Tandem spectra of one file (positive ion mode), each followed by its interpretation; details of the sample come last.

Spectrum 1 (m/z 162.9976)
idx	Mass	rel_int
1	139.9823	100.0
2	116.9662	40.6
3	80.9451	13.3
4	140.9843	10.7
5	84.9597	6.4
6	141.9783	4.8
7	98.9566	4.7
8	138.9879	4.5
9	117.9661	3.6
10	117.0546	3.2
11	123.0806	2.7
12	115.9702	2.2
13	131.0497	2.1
Likely inorganic or metal-containing ion. Retention time: 1.2 min.

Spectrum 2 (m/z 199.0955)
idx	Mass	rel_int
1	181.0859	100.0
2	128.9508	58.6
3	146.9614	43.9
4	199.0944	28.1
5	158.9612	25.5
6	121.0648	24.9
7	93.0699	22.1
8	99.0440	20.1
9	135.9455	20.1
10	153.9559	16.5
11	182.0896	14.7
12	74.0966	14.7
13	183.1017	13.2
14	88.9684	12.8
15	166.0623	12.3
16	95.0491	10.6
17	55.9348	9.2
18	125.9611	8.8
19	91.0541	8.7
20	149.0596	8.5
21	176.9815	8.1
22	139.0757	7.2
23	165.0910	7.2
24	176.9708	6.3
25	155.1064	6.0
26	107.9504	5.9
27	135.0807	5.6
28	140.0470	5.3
Composition C10H15O4+; not identified further. A better scan would help confirm this. Retention time: 1.2 min.

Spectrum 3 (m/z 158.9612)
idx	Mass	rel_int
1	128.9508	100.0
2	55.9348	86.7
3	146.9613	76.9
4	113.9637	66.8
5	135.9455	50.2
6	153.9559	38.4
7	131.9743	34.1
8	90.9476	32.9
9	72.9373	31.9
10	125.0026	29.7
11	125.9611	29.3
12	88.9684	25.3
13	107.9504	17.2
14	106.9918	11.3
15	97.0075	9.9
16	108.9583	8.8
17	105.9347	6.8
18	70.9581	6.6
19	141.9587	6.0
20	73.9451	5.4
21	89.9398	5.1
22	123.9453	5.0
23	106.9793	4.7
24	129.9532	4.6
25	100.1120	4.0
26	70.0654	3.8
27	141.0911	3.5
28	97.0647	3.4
Likely inorganic or metal-containing ion. Retention time: 1.3 min.

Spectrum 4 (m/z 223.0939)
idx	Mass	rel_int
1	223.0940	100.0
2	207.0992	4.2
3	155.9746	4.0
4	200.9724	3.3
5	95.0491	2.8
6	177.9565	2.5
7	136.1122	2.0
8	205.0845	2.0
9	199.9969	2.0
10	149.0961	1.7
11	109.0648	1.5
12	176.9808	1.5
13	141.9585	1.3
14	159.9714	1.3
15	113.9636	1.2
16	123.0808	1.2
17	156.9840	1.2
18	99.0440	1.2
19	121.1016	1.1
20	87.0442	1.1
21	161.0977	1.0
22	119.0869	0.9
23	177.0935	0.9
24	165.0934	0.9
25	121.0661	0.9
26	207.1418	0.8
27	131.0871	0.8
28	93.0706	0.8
Ion C10H16NaO4+, likely [M+Na]+ of C10H16O4; structure open. Retention time: 1.3 min.

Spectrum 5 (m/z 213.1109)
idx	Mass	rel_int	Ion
1	153.0909	100.0
2	167.0703	90.6	C9H11O3+ (loss of C2H6O)
3	213.1102	71.5	C11H17O4+ (precursor)
4	141.0547	68.1	C7H9O3+ (loss of C4H8O)
5	139.0408	60.5
6	88.0757	48.1
7	109.0660	48.0	C7H9O+
8	151.0390	45.3	C8H7O3+ (loss of C3H10O)
9	95.0491	40.1	C6H7O+
10	99.0440	38.6	C5H7O2+
11	55.0183	36.1	C3H3O+
12	195.1016	35.3	C11H15O3+ (loss of H2O)
13	149.0962	34.5
14	107.0857	33.1	C8H11+
15	151.0754	32.8	C9H11O2+ (loss of C2H6O2)
16	169.0864	32.6	C9H13O3+ (loss of C2H4O)
17	125.0600	31.7	C7H9O2+ (loss of C4H8O2)
18	95.0854	30.7	C7H11+
19	177.0912	29.3	C11H13O2+ (loss of 2 H2O)
20	135.0810	29.2
21	93.0699	27.7	C7H9+
22	85.0286	25.3	C4H5O2+
23	195.0684	23.8
24	167.1091	22.7
25	111.0816	22.4	C7H11O+
26	125.0976	21.1
27	139.0772	20.4
28	155.0724	20.4
Ion formula probably C11H17O4+. A better scan would help confirm this. Retention time: 1.3 min.
Possible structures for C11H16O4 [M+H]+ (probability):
Delitpyrone E, CCC(O)Cc1c(OC)cc(=O)oc1C: 0.11
Setosphapyrone B, COc1cc(=O)oc(C)c1CCC(C)O: 0.04
6-(3-hydroxybutyl)-4-methoxy-5-methylpyran-2-one, COc1cc(=O)oc(CCC(C)O)c1C: 0.04
something else: 0.81

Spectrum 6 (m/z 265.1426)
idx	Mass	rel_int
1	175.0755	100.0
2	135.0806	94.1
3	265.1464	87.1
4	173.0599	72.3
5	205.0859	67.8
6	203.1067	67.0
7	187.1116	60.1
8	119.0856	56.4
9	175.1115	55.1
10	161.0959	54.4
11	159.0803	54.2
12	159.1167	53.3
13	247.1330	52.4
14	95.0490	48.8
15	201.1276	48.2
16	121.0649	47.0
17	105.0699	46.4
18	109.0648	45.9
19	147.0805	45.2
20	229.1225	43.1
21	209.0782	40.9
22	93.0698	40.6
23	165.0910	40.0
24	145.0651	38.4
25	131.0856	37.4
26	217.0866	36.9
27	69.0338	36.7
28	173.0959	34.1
Neutral losses: H2O to 247.1330, 2 H2O to 229.1225, CH2O2 + H2O to 201.1276, C6H10O4 to 119.0856. Ranked ion formulas (unconfirmed): C15H21O4+, score 0.88. Assuming C15H21O4+: main product ions: 247.1330 C15H19O3+, 229.1225 C15H17O2+, 217.0866 C13H13O3+, 205.0859 C12H13O3+, 203.1067 C13H15O2+, 201.1276 C14H17O+, 187.1116 C13H15O+, 175.1115 C12H15O+, 175.0755 C11H11O2+, 173.0959 C12H13O+, 165.0910 C10H13O2+, 161.0959 C11H13O+, 159.1167 C12H15+, 159.0803 C11H11O+, 147.0805 C10H11O+, 145.0651 C10H9O+, 131.0856 C10H11+, 121.0649 C8H9O+, 119.0856 C9H11+, 109.0648 C7H9O+, 105.0699 C8H9+, 95.0490 C6H7O+, 93.0698 C7H9+, 69.0338 C4H5O+. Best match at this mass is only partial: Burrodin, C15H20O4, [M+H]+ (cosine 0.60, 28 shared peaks). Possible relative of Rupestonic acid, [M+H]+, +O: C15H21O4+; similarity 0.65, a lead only. Retention time: 1.3 min.

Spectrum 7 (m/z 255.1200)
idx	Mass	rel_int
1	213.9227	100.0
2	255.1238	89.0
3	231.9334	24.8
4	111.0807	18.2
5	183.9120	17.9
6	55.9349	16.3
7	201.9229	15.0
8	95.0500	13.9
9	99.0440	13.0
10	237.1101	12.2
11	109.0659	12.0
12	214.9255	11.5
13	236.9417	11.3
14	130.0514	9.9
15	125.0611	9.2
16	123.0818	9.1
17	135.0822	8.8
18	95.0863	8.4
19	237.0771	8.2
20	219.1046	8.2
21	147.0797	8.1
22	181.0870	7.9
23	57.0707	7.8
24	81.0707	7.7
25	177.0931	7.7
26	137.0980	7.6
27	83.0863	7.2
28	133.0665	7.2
Neutral losses: H2O to 237.1101. Low-mass fragments fit 95.0863 C7H11+, 83.0863 C6H11+, 81.0707 C6H9+, 57.0707 C4H9+. Retention time: 1.3 min.

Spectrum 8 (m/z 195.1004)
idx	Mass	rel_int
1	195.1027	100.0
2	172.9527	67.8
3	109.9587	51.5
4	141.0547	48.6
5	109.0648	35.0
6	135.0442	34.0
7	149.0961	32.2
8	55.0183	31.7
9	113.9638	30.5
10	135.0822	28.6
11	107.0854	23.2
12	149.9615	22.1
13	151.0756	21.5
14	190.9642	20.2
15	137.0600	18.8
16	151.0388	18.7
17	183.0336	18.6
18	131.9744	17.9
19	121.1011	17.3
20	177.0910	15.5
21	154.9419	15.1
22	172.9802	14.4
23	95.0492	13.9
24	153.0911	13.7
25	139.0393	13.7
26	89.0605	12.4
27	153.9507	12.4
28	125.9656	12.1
Ion C11H15O3+, likely [M+H]+ of C11H14O3; structure open. Retention time: 1.3 min.

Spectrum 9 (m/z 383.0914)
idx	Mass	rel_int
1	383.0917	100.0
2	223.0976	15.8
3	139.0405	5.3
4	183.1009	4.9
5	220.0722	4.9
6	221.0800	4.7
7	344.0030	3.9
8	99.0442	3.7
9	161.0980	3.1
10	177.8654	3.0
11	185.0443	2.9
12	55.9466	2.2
Ranked ion formulas (unconfirmed): C21H16FO6+, score 0.19. Retention time: 1.3 min.

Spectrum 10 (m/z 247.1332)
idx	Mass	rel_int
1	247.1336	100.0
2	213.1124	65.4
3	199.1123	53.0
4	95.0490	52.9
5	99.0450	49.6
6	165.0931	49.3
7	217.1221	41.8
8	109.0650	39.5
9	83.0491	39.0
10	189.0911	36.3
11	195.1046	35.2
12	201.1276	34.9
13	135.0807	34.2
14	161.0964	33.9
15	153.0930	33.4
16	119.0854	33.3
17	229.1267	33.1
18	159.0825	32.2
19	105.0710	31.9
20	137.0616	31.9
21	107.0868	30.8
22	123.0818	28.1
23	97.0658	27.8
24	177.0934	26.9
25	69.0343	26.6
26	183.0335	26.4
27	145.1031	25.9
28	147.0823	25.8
Composition C15H19O3+; not identified further. Retention time: 1.3 min.

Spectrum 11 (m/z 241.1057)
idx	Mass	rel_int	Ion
1	241.1086	100.0	C12H17O5+ (precursor)
2	181.0495	82.8	C9H9O4+ (loss of C3H8O)
3	99.0440	63.6	C5H7O2+
4	95.0492	61.0	C6H7O+
5	167.0701	59.6	C9H11O3+ (loss of C3H6O2)
6	223.0956	55.4	C12H15O4+ (loss of H2O)
7	194.9436	52.6
8	179.1065	43.1	C11H15O2+ (loss of CH2O3)
9	181.0859	39.4	C10H13O3+ (loss of C2H4O2)
10	109.0649	38.1	C7H9O+
11	217.9629	37.4
12	207.1018	37.2
13	165.0909	34.4	C10H13O2+ (loss of C2H4O3)
14	158.9964	33.3
15	161.0983	33.0
16	225.1118	31.9
17	195.1048	31.2
18	98.9754	29.1
19	123.0805	28.9
20	177.0913	28.6	C11H13O2+ (loss of CH2O2 + H2O)
21	149.0962	27.9
22	177.0095	25.9
23	93.0699	23.4	C7H9+
24	97.0649	22.5	C6H9O+
25	95.0855	21.3	C7H11+
26	183.1018	21.2	C10H15O3+ (loss of C2H2O2)
27	85.0647	20.7	C5H9O+
28	119.0856	20.2	C9H11+
Ion formula probably C12H17O5+. Retention time: 1.3 min.

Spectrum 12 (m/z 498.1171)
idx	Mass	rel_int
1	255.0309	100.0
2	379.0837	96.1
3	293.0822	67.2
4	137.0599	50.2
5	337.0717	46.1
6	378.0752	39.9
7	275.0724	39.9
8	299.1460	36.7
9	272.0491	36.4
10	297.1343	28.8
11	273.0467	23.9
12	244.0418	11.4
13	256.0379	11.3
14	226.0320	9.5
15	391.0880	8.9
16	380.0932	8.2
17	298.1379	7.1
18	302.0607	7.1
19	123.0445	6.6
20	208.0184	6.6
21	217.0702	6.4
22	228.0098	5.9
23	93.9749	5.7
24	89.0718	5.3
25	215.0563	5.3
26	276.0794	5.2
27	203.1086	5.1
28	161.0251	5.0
Low-mass fragments fit 89.0718 C3H9N2O+. Ranked ion formulas (unconfirmed): C20H24N3O10S+, score 0.11. Retention time: 1.4 min.

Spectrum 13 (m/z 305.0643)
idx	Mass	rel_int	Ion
1	155.0339	100.0	C7H7O4+
2	123.0441	91.7	C7H7O2+
3	163.0390	59.0	C9H7O3+
4	139.0391	39.1	C7H7O3+
5	263.9048	26.3
6	143.0340	18.2	C6H7O4+
7	192.0393	16.8
8	99.0441	14.2	C5H7O2+
9	95.0501	13.0	C6H7O+
10	289.0742	12.9
11	135.0457	10.9
12	139.0771	10.7
13	125.0613	9.6
14	125.0250	8.8
15	209.1209	8.6
16	153.0931	8.4
17	151.0408	8.4
18	265.8986	8.3
19	97.0291	8.2	C5H5O2+
20	164.0476	8.2
21	253.1466	8.1
22	109.0658	7.5	C7H9O+
23	271.1205	7.5
24	167.0718	7.1
25	183.1036	4.7
26	127.0401	4.6	C6H7O3+
27	281.9182	4.2
28	156.0385	4.1
Ion formula probably C15H13O7+. A better scan would help confirm this. Retention time: 1.4 min.

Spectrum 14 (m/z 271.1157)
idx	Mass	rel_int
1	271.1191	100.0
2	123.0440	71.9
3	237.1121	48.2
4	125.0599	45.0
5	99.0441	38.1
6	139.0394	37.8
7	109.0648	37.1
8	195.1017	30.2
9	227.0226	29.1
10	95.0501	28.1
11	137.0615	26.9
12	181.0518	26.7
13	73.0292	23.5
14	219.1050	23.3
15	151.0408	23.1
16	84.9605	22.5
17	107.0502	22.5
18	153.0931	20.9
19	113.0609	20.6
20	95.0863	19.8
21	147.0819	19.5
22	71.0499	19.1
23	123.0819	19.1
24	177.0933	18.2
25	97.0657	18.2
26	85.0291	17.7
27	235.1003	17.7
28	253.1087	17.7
Ranked ion formulas (unconfirmed): C13H19O6+, score 0.63. If right, neutral C13H18O6, [M+H]+. Assuming C13H19O6+: fragment formulas: 253.1087 C13H17O5+, 195.1017 C11H15O3+, 139.0394 C7H7O3+, 125.0599 C7H9O2+, 123.0440 C7H7O2+, 113.0609 C6H9O2+, 109.0648 C7H9O+, 107.0502 C7H7O+, 99.0441 C5H7O2+, 97.0657 C6H9O+, 95.0863 C7H11+, 95.0501 C6H7O+, 85.0291 C4H5O2+, 73.0292 C3H5O2+, 71.0499 C4H7O+. Retention time: 1.4 min.

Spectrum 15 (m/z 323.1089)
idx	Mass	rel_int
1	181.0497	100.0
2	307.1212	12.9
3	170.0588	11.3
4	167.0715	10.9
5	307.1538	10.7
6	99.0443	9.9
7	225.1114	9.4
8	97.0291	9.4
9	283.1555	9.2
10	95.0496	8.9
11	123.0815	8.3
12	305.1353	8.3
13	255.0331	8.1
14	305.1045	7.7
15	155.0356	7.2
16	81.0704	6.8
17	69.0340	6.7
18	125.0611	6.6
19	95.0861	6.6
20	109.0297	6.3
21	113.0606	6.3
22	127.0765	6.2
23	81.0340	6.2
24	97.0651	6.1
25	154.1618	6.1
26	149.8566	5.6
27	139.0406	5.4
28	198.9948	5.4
Low-mass fragments fit 127.0765 C7H11O2+, 113.0606 C6H9O2+, 97.0291 C5H5O2+, 95.0861 C7H11+, 81.0704 C6H9+. Retention time: 1.4 min.

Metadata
Species: Homo sapiens
Acquired on: Q Exactive
Study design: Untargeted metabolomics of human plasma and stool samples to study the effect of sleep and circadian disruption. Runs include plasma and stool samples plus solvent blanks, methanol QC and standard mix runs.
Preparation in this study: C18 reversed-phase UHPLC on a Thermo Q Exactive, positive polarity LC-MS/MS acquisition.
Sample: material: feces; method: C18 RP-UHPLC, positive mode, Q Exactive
Dataset: ONR HumanStudy
Keywords: Sleep
MassIVE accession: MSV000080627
